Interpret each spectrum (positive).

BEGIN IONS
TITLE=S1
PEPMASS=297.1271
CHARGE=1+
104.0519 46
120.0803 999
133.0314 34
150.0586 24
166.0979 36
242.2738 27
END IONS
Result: [M+H]+ of C14H20N2O3S; probably H-Phe-Met-OH, CSCCC(NC(=O)C(N)Cc1ccccc1)C(=O)O or a near isomer. Eluted at 7.5 min.
Fragment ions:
  104.0519: C4H10NS+
  120.0803: C8H10N+
Possible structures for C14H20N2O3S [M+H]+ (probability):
  H-Phe-Met-OH, CSCCC(NC(=O)C(N)Cc1ccccc1)C(=O)O 82%
  none of these 18%

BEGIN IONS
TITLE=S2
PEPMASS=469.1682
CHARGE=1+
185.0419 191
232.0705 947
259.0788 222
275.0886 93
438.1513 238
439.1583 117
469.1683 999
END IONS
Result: Tentatively COc1cc(C=CCO)cc(OC)c1OC(CO)COC1OC(CO)C(O)C(O)C1O or a related isomer (C20H30O11, [M+Na]+). Eluted at 7.6 min.
Fragment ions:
  185.0419: C6H10NaO5+
  232.0705: C11H13NaO4+•
  259.0788: C9H16NaO7+
  275.0886: C13H16NaO5+
  469.1683: C20H30NaO11+ precursor
Possible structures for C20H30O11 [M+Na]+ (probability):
  COc1cc(C=CCO)cc(OC)c1OC(CO)COC1OC(CO)C(O)C(O)C1O 64%
  none of these 36%

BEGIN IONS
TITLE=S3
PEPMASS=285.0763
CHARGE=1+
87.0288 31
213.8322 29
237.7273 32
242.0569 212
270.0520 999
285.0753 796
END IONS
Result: Tentatively Genkwanin, COc1cc(O)c2c(=O)cc(-c3ccc(O)cc3)oc2c1 or a related isomer (C16H12O5, [M+H]+). Eluted at 7.7 min.
Fragment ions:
  242.0569: C14H10O4+•
  270.0520: C15H10O5+•
  285.0753: C16H13O5+ precursor
Possible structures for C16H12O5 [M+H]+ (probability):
  Acacetin, COc1ccc(-c2cc(=O)c3c(O)cc(O)cc3o2)cc1 27%
  Genkwanin, COc1cc(O)c2c(=O)cc(-c3ccc(O)cc3)oc2c1 5%
  biochanin A, COc1ccc(-c2coc3cc(O)cc(O)c3c2=O)cc1 3%
  none of these 65%

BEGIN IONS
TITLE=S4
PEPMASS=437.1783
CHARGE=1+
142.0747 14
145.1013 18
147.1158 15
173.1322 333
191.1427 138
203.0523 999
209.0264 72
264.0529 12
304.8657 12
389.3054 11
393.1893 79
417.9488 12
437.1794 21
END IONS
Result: C20H30NaO9+; most likely C20H30O9 as [M+Na]+. No structure assigned. Eluted at 7.8 min.
Fragment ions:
  173.1322: C13H17+
  191.1427: C13H19O+
  203.0523: C6H12NaO6+
  209.0264: C4H10NaO8+
  437.1794: C20H30NaO9+ precursor

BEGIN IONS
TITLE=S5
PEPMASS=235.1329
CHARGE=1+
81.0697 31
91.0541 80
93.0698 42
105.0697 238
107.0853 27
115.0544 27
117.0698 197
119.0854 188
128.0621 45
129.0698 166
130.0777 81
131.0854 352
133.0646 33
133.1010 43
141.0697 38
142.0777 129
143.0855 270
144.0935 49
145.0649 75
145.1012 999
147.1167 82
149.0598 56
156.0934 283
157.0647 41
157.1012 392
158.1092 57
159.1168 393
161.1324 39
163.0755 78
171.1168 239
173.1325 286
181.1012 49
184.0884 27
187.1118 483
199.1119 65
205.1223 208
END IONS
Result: C14H19O3+; most likely C14H18O3 as [M+H]+. No structure assigned. Eluted at 7.8 min.
Fragment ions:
  91.0541: C7H7+
  93.0698: C7H9+
  105.0697: C8H9+
  117.0698: C9H9+
  119.0854: C9H11+
  129.0698: C10H9+
  131.0854: C10H11+
  133.1010: C10H13+
  142.0777: C11H10+•
  143.0855: C11H11+
  145.0649: C10H9O+
  145.1012: C11H13+
  147.1167: C11H15+
  149.0598: C9H9O2+
  156.0934: C12H12+•
  157.0647: C11H9O+
  157.1012: C12H13+
  159.1168: C12H15+
  163.0755: C10H11O2+
  171.1168: C13H15+
  173.1325: C13H17+
  181.1012: C14H13+
  187.1118: C13H15O+
  199.1119: C14H15O+
  205.1223: C13H17O2+
Possible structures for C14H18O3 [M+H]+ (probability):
  Pterosin G, Cc1cc2c(c(C)c1CCO)C(=O)C(CO)C2 11%
  CC1=CC2CC(C)(C)C(O)C2C2=C1COC2=O 4%
  none of these 85%

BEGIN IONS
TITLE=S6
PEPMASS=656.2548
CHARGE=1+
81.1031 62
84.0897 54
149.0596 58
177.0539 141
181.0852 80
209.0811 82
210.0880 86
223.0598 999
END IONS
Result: Best ion formula, uncertain: C30H42NO15+. Eluted at 7.9 min.
Fragment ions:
  149.0596: C9H9O2+
  177.0539: C10H9O3+
  181.0852: C10H13O3+
  209.0811: C11H13O4+
  223.0598: C11H11O5+

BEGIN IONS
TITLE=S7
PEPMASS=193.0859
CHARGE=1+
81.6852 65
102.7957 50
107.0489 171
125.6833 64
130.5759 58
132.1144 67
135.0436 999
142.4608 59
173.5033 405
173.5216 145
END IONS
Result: C11H13O3+; most likely C11H12O3 as [M+H]+. No structure assigned. Eluted at 8.0 min.
Fragment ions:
  107.0489: C7H7O+
  135.0436: C8H7O2+
Possible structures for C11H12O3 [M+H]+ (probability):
  Piperonyl acetone, CC(=O)CCc1ccc2c(c1)OCO2 33%
  Helional, CC(C=O)Cc1ccc2c(c1)OCO2 5%
  none of these 62%

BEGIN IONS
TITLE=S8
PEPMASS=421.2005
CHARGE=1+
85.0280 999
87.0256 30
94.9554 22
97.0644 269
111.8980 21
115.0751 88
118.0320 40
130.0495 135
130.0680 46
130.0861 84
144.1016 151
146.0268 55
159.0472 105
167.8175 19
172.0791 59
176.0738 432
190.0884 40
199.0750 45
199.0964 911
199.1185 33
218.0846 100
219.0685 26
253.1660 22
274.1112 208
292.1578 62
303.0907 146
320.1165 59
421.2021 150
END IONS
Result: C18H33N2O7S+; most likely C18H32N2O7S as [M+H]+. No structure assigned. Eluted at 8.0 min.
Fragment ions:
  85.0280: C4H5O2+
  97.0644: C6H9O+
  115.0751: C6H11O2+
  130.0495: C5H8NO3+
  130.0680: C6H12NS+
  130.0861: C6H12NO2+
  144.1016: C7H14NO2+
  146.0268: C5H8NO2S+
  159.0472: C7H11O2S+
  172.0791: C8H14NOS+
  176.0738: C7H14NO2S+
  190.0884: C8H16NO2S+
  199.0964: C10H15O4+
  218.0846: C9H16NO3S+
  303.0907: C16H17NO3S+•
  421.2021: C18H33N2O7S+ precursor
Possible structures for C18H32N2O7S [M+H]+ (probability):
  CCCC(CC(=O)OC(CC(=O)[O-])C[N+](C)(C)C)SCC(NC(C)=O)C(=O)O (in silico) 18%
  none of these 82%

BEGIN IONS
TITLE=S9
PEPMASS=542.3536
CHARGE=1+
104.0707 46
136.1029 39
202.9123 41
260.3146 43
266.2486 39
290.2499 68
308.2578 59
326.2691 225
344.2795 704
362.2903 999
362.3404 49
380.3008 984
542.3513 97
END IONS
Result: Ion formula C25H52NO11+; adduct and structure open. Eluted at 8.2 min.

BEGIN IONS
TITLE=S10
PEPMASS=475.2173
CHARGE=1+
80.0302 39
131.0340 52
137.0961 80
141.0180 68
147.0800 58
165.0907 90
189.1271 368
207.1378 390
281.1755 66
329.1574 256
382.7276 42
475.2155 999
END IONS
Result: Best ion formula, uncertain: C22H35O11+. This spectrum alone may not be enough to confirm it. Eluted at 8.3 min.
Fragment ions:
  131.0340: C5H7O4+
  137.0961: C9H13O+
  141.0180: C6H5O4+
  147.0800: C10H11O+
  165.0907: C10H13O2+
  189.1271: C13H17O+
  207.1378: C13H19O2+
  329.1574: C16H25O7+
  475.2155: C22H35O11+ precursor

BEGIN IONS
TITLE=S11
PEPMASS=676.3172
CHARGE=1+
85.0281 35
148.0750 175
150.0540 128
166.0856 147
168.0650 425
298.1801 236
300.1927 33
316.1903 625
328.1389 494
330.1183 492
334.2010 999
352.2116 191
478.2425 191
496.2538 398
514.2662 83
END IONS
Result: By mass alone: 168.0650 C8H10NO3+, 150.0540 C8H8NO2+. Eluted at 8.3 min.

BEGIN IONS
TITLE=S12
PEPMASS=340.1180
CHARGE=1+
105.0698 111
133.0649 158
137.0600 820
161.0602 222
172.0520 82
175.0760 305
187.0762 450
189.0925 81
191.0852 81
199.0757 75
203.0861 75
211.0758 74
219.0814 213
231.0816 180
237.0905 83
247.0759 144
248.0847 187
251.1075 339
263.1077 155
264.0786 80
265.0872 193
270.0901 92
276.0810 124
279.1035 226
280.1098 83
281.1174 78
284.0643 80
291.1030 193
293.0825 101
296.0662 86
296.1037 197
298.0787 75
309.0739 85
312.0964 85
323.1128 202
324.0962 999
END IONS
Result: Ion formula C19H18NO5+; adduct and structure open. This scan alone may not settle the call. Eluted at 8.3 min.

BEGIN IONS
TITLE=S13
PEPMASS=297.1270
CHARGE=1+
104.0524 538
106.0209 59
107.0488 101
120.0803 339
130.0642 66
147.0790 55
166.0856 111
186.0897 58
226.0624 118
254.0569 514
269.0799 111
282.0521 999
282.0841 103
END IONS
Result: Ion formula C14H21N2O3S+; adduct and structure open. This scan alone may not settle the call. Some main peaks are unassigned, so the spectrum may be mixed. Eluted at 8.3 min.

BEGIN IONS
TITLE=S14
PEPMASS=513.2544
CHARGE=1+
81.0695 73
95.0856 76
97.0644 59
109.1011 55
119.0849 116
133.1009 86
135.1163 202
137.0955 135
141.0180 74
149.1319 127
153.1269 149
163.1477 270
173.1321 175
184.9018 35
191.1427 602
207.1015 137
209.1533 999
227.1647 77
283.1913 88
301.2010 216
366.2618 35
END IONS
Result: By mass alone: 173.1321 C13H17+, 163.1477 C12H19+, 153.1269 C10H17O+, 149.1319 C11H17+, 141.0180 C6H5O4+, 137.0955 C9H13O+, 135.1163 C10H15+, 133.1009 C10H13+, 119.0849 C9H11+, 109.1011 C8H13+, 97.0644 C6H9O+, 95.0856 C7H11+, 81.0695 C6H9+. Eluted at 8.3 min.

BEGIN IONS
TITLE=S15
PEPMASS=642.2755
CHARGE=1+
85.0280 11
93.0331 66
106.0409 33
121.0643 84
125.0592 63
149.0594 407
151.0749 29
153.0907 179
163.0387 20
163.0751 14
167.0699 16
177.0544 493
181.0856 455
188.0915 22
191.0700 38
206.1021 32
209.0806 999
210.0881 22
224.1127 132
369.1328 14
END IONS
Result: C30H44NO14+; most likely C30H40O14 as [M+NH4]+. No structure assigned. Eluted at 8.3 min.
Fragment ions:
  93.0331: C6H5O+
  121.0643: C8H9O+
  125.0592: C7H9O2+
  149.0594: C9H9O2+
  153.0907: C9H13O2+
  177.0544: C10H9O3+
  181.0856: C10H13O3+
  209.0806: C11H13O4+
  224.1127: C8H18NO6+

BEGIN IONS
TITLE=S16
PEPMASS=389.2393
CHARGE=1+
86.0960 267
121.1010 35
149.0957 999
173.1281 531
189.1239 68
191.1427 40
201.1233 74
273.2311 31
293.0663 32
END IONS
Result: C17H33N4O6+; most likely C17H32N4O6 as [M+H]+. No structure assigned. Likely class: Polypeptides. Eluted at 8.3 min.
Fragment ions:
  86.0960: C5H12N+
  149.0957: C10H13O+
  173.1281: C8H17N2O2+
  191.1427: C13H19O+
  201.1233: C9H17N2O3+

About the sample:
Source: Sorghum bicolor
Mass spectrometer: Orbitrap Fusion
Strain: accession PI29
Material: root
Method: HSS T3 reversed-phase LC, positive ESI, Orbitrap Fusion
Dataset: Sorghum Root Metabolomics
Accession: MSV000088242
